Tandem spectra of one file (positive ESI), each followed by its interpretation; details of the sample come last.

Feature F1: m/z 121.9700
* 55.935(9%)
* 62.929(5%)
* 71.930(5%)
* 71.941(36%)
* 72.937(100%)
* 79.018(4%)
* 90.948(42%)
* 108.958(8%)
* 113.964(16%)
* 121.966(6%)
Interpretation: Reads as inorganic or metal-containing ion. Confidence 0.80. Retention time: 835 s.

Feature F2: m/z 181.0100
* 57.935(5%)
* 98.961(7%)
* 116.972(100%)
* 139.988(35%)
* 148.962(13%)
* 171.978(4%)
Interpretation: Reads as inorganic or metal-containing ion. Confidence 0.80. Retention time: 818 s.

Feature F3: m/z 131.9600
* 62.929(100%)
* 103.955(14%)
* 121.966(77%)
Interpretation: Reads as inorganic or metal-containing ion. Confidence 0.80. Retention time: 828 s.

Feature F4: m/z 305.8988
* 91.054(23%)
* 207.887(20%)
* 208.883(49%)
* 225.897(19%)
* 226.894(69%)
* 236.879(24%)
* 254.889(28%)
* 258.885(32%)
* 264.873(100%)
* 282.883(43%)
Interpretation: Reads as inorganic or metal-containing ion. Confidence 0.80. Retention time: 834 s.

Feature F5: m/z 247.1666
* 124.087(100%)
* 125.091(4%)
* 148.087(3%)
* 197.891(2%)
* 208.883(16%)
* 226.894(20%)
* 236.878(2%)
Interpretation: Ion formula probably C12H19N6+. This ion alone may not settle the call. Confidence 0.79. Retention time: 833 s.
Annotated peaks: 124.087 = C6H10N3+

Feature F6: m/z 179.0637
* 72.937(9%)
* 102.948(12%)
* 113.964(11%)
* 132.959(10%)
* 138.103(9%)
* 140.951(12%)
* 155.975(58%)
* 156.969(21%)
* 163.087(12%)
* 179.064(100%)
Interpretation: Reads as inorganic or metal-containing ion. Confidence 0.80. Retention time: 827 s.

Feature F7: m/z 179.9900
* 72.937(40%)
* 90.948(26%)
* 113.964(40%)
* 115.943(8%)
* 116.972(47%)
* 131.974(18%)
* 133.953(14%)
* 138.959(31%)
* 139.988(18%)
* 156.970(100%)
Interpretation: Reads as inorganic or metal-containing ion. Confidence 0.80. Retention time: 834 s.

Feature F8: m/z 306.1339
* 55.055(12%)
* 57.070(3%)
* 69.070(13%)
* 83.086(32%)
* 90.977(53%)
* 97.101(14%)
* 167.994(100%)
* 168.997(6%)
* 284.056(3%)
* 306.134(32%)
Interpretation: Ion formula probably C17H24NS2+. Confidence 0.51. Retention time: 832 s.
Annotated peaks: 55.055 = C4H7+; 69.070 = C5H9+; 83.086 = C6H11+; 97.101 = C7H13+; 167.994 = C7H6NS2+; 306.134 = C17H24NS2+ precursor

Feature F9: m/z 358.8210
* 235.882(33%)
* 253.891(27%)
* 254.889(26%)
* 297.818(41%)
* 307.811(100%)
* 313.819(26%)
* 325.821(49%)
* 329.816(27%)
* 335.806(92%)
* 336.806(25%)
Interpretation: Reads as inorganic or metal-containing ion. Confidence 0.80. Retention time: 835 s.

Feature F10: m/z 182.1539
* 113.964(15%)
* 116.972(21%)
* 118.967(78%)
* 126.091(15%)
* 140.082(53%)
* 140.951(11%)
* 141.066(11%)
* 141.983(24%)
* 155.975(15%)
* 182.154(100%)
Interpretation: Ion formula probably C11H20NO+. The call may need more than this one scan. Much of the strong signal is not assigned to this ion. Retention time: 827 s.

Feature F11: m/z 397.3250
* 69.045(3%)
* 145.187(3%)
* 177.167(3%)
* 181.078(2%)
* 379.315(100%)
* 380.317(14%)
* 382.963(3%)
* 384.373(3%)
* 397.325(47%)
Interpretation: Mass differences fit H2O to 379.315. Ranked ion formulas (unconfirmed): C23H45N2OS+ (50% of fragment height). Retention time: 827 s.

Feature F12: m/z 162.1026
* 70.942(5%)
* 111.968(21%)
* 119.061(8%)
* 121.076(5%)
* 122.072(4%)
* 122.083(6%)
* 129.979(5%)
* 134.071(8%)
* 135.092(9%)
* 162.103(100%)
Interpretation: Ion formula C9H12N3+; adduct and structure open. A better scan would help confirm this. Retention time: 825 s.

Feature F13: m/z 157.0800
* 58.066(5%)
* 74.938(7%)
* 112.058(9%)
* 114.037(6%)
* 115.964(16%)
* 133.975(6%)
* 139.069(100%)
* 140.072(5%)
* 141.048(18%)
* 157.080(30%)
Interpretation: Mass differences fit H2O to 139.069. By mass alone: 58.066 C3H8N+. Retention time: 827 s.

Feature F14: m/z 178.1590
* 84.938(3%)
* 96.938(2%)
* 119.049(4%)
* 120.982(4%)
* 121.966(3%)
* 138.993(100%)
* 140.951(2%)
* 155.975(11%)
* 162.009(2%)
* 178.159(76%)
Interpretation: Ion formula probably C12H20N+. The call may need more than this one scan. Much of the strong signal is not assigned to this ion. Retention time: 831 s.

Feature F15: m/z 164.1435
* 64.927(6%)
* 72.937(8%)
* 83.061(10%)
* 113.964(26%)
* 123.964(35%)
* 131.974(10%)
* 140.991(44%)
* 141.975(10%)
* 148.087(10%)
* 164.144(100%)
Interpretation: Ion formula probably C11H18N+. The call may need more than this one scan. Much of the strong signal is not assigned to this ion. Retention time: 830 s.

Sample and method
MS platform: Q Exactive
This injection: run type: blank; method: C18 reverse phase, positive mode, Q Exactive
Data set: ONR Primary - Rat - plasma
Keywords: GNPS, ONR, sleep, metabolomics
Repository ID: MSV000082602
